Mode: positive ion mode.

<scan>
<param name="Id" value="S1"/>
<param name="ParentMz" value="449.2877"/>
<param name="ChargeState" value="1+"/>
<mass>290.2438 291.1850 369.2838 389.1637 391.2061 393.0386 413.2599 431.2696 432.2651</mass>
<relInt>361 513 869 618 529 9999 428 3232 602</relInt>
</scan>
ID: Ion formula C24H42NaO6+; adduct and structure open. This ion alone may not settle the call. RT 368 s.

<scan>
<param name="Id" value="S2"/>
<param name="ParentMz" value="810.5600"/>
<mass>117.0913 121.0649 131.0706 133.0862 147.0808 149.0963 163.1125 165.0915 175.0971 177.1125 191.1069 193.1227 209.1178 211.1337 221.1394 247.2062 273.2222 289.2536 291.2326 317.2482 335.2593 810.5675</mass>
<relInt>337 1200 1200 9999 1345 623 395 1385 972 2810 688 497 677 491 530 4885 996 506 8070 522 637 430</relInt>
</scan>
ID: Tentatively CCCCCCCCCc1ccc(OCCOCCOCCOCCOCCOCCOCCOCCOCCOCCOCCOCCOCCO)cc1 or a related isomer (C41H76O14, [M+NH4]+). Likely class: Phenol ethers. Confidence 0.53. RT 370 s.
Ranked candidates for C41H76O14 [M+NH4]+: 0.38 CCCCCCCCCc1ccc(OCCOCCOCCOCCOCCOCCOCCOCCOCCOCCOCCOCCOCCO)cc1; 0.06 CCC(C)CCC(CC)c1ccc(OCCOCCOCCOCCOCCOCCOCCOCCOCCOCCOCCOCCOCCO)cc1; 0.05 CCCCCCC(C)(C)c1ccc(OCCOCCOCCOCCOCCOCCOCCOCCOCCOCCOCCOCCOCCO)cc1; 0.04 CCCCCC(C)(CC)c1ccc(OCCOCCOCCOCCOCCOCCOCCOCCOCCOCCOCCOCCOCCO)cc1; 0.47 none of these
Annotated peaks: m/z 810.5675 C41H80NO14+ precursor; m/z 335.2593 C21H35O3+; m/z 317.2482 C21H33O2+; m/z 291.2326 C19H31O2+; m/z 289.2536 C20H33O+; m/z 273.2222 C19H29O+; m/z 247.2062 C17H27O+; m/z 221.1394 C10H21O5+; m/z 211.1337 C12H19O3+; m/z 209.1178 C12H17O3+; m/z 193.1227 C12H17O2+; m/z 191.1069 C12H15O2+; m/z 177.1125 C8H17O4+; m/z 175.0971 C8H15O4+; m/z 165.0915 C10H13O2+; m/z 149.0963 C10H13O+; m/z 147.0808 C10H11O+; m/z 133.0862 C6H13O3+; m/z 131.0706 C6H11O3+; m/z 121.0649 C8H9O+

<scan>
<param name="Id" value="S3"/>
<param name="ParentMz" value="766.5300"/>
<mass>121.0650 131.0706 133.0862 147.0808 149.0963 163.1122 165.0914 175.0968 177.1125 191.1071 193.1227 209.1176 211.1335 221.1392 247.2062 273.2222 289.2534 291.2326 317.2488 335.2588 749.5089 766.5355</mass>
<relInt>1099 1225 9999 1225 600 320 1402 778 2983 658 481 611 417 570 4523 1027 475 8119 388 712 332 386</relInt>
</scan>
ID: Tentatively CCCCCCCCCc1ccc(OCCOCCOCCOCCOCCOCCOCCOCCOCCOCCOCCOCCO)cc1 or a related isomer (C39H72O13, [M+NH4]+). Likely class: Phenol ethers. Confidence 0.53. RT 373 s.
Ranked candidates for C39H72O13 [M+NH4]+: 0.36 CCCCCCCCCc1ccc(OCCOCCOCCOCCOCCOCCOCCOCCOCCOCCOCCOCCO)cc1; 0.04 CCC(C)CCC(CC)c1ccc(OCCOCCOCCOCCOCCOCCOCCOCCOCCOCCOCCOCCO)cc1; 0.03 CCCCCCC(C)(C)c1ccc(OCCOCCOCCOCCOCCOCCOCCOCCOCCOCCOCCOCCO)cc1; 0.57 none of these
Annotated peaks: m/z 766.5355 C39H76NO13+ precursor; m/z 335.2588 C21H35O3+; m/z 291.2326 C19H31O2+; m/z 289.2534 C20H33O+; m/z 273.2222 C19H29O+; m/z 247.2062 C17H27O+; m/z 221.1392 C10H21O5+; m/z 211.1335 C12H19O3+; m/z 209.1176 C12H17O3+; m/z 193.1227 C12H17O2+; m/z 191.1071 C12H15O2+; m/z 177.1125 C8H17O4+; m/z 175.0968 C8H15O4+; m/z 165.0914 C10H13O2+; m/z 149.0963 C10H13O+; m/z 147.0808 C10H11O+; m/z 133.0862 C6H13O3+; m/z 131.0706 C6H11O3+; m/z 121.0650 C8H9O+

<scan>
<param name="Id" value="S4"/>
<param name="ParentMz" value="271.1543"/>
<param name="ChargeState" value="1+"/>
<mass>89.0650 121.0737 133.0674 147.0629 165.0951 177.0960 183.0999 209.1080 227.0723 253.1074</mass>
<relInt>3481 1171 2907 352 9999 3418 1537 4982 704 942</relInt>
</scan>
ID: Ion formula C14H23O5+; adduct and structure open. A better scan would help confirm this. Some main peaks are unassigned, so the spectrum may be mixed. RT 375 s.

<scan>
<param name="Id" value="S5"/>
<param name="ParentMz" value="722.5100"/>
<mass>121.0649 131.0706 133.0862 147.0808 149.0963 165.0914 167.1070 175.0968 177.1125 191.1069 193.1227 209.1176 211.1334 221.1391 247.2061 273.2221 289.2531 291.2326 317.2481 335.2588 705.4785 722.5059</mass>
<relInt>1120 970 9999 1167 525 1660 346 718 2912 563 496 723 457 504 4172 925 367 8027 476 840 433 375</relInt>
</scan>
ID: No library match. Tentative formulas, best first: C41H73NO7P+ (97% of fragment height). Fragments with one fitting formula: 149.0963 C10H13O+, 133.0862 C6H13O3+, 131.0706 C6H11O3+, 121.0649 C8H9O+. Possible markers: 133.0862 (polyethylene glycol unit). RT 377 s.

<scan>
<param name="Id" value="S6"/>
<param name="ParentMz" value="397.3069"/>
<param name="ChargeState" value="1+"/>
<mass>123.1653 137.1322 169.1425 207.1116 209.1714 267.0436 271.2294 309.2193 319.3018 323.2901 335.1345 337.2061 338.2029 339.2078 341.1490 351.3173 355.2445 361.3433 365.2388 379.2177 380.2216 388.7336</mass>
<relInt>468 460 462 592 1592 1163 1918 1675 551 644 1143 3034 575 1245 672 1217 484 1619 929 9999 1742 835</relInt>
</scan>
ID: Tentative composition C22H41N2O4+. This ion alone may not settle the call. Some main peaks are unassigned, so the spectrum may be mixed. RT 378 s.

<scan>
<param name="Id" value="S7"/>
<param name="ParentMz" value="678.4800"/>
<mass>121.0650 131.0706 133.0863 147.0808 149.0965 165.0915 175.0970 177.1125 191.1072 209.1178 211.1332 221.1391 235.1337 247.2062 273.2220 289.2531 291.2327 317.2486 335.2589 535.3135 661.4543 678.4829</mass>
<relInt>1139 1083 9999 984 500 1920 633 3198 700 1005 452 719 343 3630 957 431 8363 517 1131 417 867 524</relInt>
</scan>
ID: Tentatively CCCCCCCCCc1ccc(OCCOCCOCCOCCOCCOCCOCCOCCOCCOCCO)cc1 or a related isomer (C35H64O11, [M+NH4]+). Likely class: Phenol ethers. Confidence 0.53. RT 379 s.
Ranked candidates for C35H64O11 [M+NH4]+: 0.34 CCCCCCCCCc1ccc(OCCOCCOCCOCCOCCOCCOCCOCCOCCOCCO)cc1; 0.06 CC(C)CC(C)CC(C)c1ccc(OCCOCCOCCOCCOCCOCCOCCOCCOCCOCCO)cc1; 0.06 CCC(C)CCC(CC)c1ccc(OCCOCCOCCOCCOCCOCCOCCOCCOCCOCCO)cc1; 0.04 CCCCCCC(C)(C)c1ccc(OCCOCCOCCOCCOCCOCCOCCOCCOCCOCCO)cc1; 0.03 CC(C)CCCCCCc1ccc(OCCOCCOCCOCCOCCOCCOCCOCCOCCOCCO)cc1; 0.47 none of these
Annotated peaks: m/z 678.4829 C35H68NO11+ precursor; m/z 661.4543 C35H65O11+ (loss of NH3); m/z 535.3135 C26H47O11+; m/z 335.2589 C21H35O3+; m/z 317.2486 C21H33O2+; m/z 291.2327 C19H31O2+; m/z 289.2531 C20H33O+; m/z 273.2220 C19H29O+; m/z 247.2062 C17H27O+; m/z 221.1391 C10H21O5+; m/z 211.1332 C12H19O3+; m/z 209.1178 C12H17O3+; m/z 191.1072 C12H15O2+; m/z 177.1125 C8H17O4+; m/z 175.0970 C8H15O4+; m/z 165.0915 C10H13O2+; m/z 149.0965 C10H13O+; m/z 147.0808 C10H11O+; m/z 133.0863 C6H13O3+; m/z 131.0706 C6H11O3+; m/z 121.0650 C8H9O+

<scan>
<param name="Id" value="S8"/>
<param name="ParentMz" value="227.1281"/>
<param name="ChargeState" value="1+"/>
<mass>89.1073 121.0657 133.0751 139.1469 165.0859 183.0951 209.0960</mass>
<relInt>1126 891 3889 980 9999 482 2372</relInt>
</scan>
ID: Ion formula C12H19O4+; adduct and structure open. A better scan would help confirm this. Some main peaks are unassigned, so the spectrum may be mixed. RT 381 s.

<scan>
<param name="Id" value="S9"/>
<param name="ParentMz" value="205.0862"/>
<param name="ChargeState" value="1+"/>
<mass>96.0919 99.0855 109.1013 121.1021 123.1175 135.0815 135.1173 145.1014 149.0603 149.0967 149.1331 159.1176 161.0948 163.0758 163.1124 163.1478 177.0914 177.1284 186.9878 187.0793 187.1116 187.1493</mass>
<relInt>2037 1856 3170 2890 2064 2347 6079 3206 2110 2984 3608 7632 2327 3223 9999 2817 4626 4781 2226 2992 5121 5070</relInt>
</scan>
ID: Tentative composition C12H13O3+. A better scan would help confirm this. RT 381 s.

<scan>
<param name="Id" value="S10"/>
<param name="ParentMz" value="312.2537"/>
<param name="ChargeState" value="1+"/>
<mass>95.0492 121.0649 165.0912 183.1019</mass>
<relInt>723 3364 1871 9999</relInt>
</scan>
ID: Tentatively NP-40, CC(C)(C)CC(C)(C)c1ccc(OCCOCCO)cc1 (C18H30O3, [M+NH4]+). Confidence 0.55. RT 383 s.
Ranked candidates for C18H30O3 [M+NH4]+: 0.55 NP-40, CC(C)(C)CC(C)(C)c1ccc(OCCOCCO)cc1; 0.45 none of these
Annotated peaks: m/z 183.1019 C10H15O3+; m/z 165.0912 C10H13O2+; m/z 121.0649 C8H9O+; m/z 95.0492 C6H7O+

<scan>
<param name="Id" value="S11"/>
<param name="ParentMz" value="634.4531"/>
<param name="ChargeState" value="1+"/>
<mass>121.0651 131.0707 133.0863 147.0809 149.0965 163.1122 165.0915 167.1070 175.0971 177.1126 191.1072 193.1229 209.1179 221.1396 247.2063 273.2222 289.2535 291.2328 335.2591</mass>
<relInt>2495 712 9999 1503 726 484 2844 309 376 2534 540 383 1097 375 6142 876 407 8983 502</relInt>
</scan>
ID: Tentatively Nonoxynol-9, CCCCCCCCCc1ccc(OCCOCCOCCOCCOCCOCCOCCOCCOCCO)cc1 (C33H60O10, [M+NH4]+). Likely class: Phenol ethers. Confidence 0.52. RT 384 s.
Ranked candidates for C33H60O10 [M+NH4]+: 0.52 Nonoxynol-9, CCCCCCCCCc1ccc(OCCOCCOCCOCCOCCOCCOCCOCCOCCO)cc1; 0.07 CCC(C)CCC(CC)c1ccc(OCCOCCOCCOCCOCCOCCOCCOCCOCCO)cc1; 0.06 CCC(C)CC(C)(CC)c1ccc(OCCOCCOCCOCCOCCOCCOCCOCCOCCO)cc1; 0.05 CCCCCCC(C)(C)c1ccc(OCCOCCOCCOCCOCCOCCOCCOCCOCCO)cc1; 0.30 none of these
Annotated peaks: m/z 335.2591 C21H35O3+; m/z 291.2328 C19H31O2+; m/z 289.2535 C20H33O+; m/z 273.2222 C19H29O+; m/z 247.2063 C17H27O+; m/z 209.1179 C12H17O3+; m/z 191.1072 C12H15O2+; m/z 177.1126 C8H17O4+; m/z 165.0915 C10H13O2+; m/z 163.1122 C11H15O+; m/z 149.0965 C10H13O+; m/z 147.0809 C10H11O+; m/z 133.0863 C6H13O3+; m/z 131.0707 C6H11O3+; m/z 121.0651 C8H9O+

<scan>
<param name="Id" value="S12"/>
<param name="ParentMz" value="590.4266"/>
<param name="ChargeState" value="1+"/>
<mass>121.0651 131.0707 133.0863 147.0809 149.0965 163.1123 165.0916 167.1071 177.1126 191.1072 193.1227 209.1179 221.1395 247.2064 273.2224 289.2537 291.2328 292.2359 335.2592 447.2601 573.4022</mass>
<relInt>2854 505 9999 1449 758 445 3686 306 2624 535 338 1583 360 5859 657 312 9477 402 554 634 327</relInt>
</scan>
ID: Tentatively CCCCCCCCCc1ccc(OCCOCCOCCOCCOCCOCCOCCOCCO)cc1 or a related isomer (C31H56O9, [M+NH4]+). Confidence 0.52. RT 388 s.
Ranked candidates for C31H56O9 [M+NH4]+: 0.32 CCCCCCCCCc1ccc(OCCOCCOCCOCCOCCOCCOCCOCCO)cc1; 0.06 CCCCCCC(C)(C)c1ccc(OCCOCCOCCOCCOCCOCCOCCOCCO)cc1; 0.04 CCC(C)CCC(CC)c1ccc(OCCOCCOCCOCCOCCOCCOCCOCCO)cc1; 0.04 CCCCC(CCCC)c1ccc(OCCOCCOCCOCCOCCOCCOCCOCCO)cc1; 0.03 CCCCCC(C)(CC)c1ccc(OCCOCCOCCOCCOCCOCCOCCOCCO)cc1; 0.51 none of these
Annotated peaks: m/z 447.2601 C22H39O9+; m/z 291.2328 C19H31O2+; m/z 273.2224 C19H29O+; m/z 247.2064 C17H27O+; m/z 209.1179 C12H17O3+; m/z 191.1072 C12H15O2+; m/z 165.0916 C10H13O2+; m/z 163.1123 C11H15O+; m/z 149.0965 C10H13O+; m/z 147.0809 C10H11O+; m/z 131.0707 C6H11O3+; m/z 121.0651 C8H9O+

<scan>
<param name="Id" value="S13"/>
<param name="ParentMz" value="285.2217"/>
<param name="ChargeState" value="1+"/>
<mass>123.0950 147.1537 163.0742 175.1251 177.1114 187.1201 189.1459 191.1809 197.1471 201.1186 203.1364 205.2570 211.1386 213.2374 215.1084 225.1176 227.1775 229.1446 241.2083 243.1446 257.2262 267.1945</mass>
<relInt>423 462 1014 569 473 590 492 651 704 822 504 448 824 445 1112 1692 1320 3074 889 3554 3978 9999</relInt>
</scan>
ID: Tentative composition C20H29O+. This ion alone may not settle the call. RT 392 s.

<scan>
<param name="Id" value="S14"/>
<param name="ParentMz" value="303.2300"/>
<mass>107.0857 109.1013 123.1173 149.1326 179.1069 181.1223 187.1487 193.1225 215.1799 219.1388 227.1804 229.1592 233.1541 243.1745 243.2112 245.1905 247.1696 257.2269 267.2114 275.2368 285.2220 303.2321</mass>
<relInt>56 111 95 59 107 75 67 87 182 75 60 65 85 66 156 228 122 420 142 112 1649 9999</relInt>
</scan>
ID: Tentative composition C20H31O2+. Confidence 0.80. RT 392 s.
Annotated peaks: m/z 303.2321 C20H31O2+ precursor; m/z 285.2220 C20H29O+ (loss of H2O); m/z 275.2368 C19H31O+ (loss of CO); m/z 267.2114 C20H27+ (loss of 2 H2O); m/z 257.2269 C19H29+ (loss of CH2O2); m/z 247.1696 C16H23O2+ (loss of C4H8); m/z 245.1905 C17H25O+ (loss of C3H6O); m/z 243.2112 C18H27+ (loss of C2H4O2); m/z 243.1745 C17H23O+ (loss of C3H8O); m/z 233.1541 C15H21O2+ (loss of C5H10); m/z 219.1388 C14H19O2+ (loss of C6H12); m/z 215.1799 C16H23+ (loss of C4H8O2); m/z 193.1225 C12H17O2+; m/z 187.1487 C14H19+; m/z 181.1223 C11H17O2+; m/z 179.1069 C11H15O2+; m/z 123.1173 C9H15+; m/z 109.1013 C8H13+

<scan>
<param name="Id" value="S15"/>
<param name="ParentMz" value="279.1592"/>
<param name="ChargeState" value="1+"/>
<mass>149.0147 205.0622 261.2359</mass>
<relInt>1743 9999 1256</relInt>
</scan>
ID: Ion formula C16H23O4+; adduct and structure open. A better scan would help confirm this. Some main peaks are unassigned, so the spectrum may be mixed. RT 395 s.

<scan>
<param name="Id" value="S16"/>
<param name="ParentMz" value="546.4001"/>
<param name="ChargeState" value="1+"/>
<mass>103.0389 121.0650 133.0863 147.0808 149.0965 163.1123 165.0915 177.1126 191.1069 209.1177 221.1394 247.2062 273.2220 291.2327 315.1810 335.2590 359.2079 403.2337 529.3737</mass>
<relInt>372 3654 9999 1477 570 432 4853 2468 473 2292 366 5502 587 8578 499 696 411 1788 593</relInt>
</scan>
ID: Tentatively CCCCCCCCCc1ccc(OCCOCCOCCOCCOCCOCCOCCO)cc1 or a related isomer (C29H52O8, [M+NH4]+). Confidence 0.51. RT 395 s.
Ranked candidates for C29H52O8 [M+NH4]+: 0.21 CCCCCCCCCc1ccc(OCCOCCOCCOCCOCCOCCOCCO)cc1; 0.17 CCCCCCC(C)(C)c1ccc(OCCOCCOCCOCCOCCOCCOCCO)cc1; 0.62 none of these
Annotated peaks: m/z 529.3737 C29H53O8+ (loss of NH3); m/z 403.2337 C20H35O8+; m/z 359.2079 C18H31O7+; m/z 315.1810 C16H27O6+; m/z 291.2327 C19H31O2+; m/z 273.2220 C19H29O+; m/z 247.2062 C17H27O+; m/z 209.1177 C12H17O3+; m/z 191.1069 C12H15O2+; m/z 165.0915 C10H13O2+; m/z 163.1123 C11H15O+; m/z 149.0965 C10H13O+; m/z 147.0808 C10H11O+; m/z 121.0650 C8H9O+

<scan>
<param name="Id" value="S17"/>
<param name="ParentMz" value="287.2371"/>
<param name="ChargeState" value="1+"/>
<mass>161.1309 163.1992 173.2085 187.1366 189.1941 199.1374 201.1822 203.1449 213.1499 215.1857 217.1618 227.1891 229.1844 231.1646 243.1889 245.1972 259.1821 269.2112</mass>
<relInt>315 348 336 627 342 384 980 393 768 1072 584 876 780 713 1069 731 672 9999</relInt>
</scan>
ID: Ion formula C20H31O+; adduct and structure open. A better scan would help confirm this. Some main peaks are unassigned, so the spectrum may be mixed. RT 396 s.

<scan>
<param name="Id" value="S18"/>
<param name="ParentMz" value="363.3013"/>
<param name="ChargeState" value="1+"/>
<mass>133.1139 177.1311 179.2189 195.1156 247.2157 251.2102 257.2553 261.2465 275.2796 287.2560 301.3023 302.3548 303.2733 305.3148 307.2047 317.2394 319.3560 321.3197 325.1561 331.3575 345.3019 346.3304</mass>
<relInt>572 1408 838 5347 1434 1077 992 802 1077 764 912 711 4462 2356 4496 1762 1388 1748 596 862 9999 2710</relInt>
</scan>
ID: Tentative composition C22H39N2O2+. This ion alone may not settle the call. Some main peaks are unassigned, so the spectrum may be mixed. RT 406 s.

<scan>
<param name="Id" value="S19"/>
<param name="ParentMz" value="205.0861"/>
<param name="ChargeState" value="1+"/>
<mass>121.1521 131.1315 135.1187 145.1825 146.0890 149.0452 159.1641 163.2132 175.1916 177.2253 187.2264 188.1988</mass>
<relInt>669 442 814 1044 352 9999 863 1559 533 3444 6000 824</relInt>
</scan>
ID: Tentative composition C12H13O3+. A better scan would help confirm this. Some main peaks are unassigned, so the spectrum may be mixed. RT 407 s.

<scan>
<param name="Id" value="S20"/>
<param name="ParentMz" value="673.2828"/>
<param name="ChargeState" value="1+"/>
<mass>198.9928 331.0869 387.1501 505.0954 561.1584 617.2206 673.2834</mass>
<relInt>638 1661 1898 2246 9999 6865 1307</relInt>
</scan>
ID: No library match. Tentative formulas, best first: C33H46NaO13+ (94% of fragment height). The first would be C33H46O13 as [M+Na]+. If C33H46NaO13+: fragment formulas: 617.2206 C29H38NaO13+, 561.1584 C25H30NaO13+, 505.0954 C21H22NaO13+, 387.1501 C14H27O12+, 331.0869 C10H19O12+. Neutral losses: C4H8 to 617.2206. RT 409 s.

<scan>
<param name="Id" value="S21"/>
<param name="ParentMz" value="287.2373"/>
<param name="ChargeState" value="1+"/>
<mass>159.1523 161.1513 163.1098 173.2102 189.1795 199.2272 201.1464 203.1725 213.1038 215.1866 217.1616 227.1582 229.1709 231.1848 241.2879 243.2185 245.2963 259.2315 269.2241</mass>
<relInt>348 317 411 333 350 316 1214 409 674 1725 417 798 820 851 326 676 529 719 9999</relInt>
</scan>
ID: Tentative composition C20H31O+. A better scan would help confirm this. RT 416 s.

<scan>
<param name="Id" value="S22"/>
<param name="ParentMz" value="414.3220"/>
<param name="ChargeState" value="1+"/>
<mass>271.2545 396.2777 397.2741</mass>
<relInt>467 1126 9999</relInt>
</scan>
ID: Tentative composition C23H44NO5+. A better scan would help confirm this. Some main peaks are unassigned, so the spectrum may be mixed. RT 421 s.

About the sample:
Instrument: LTQ Velos ETD
Run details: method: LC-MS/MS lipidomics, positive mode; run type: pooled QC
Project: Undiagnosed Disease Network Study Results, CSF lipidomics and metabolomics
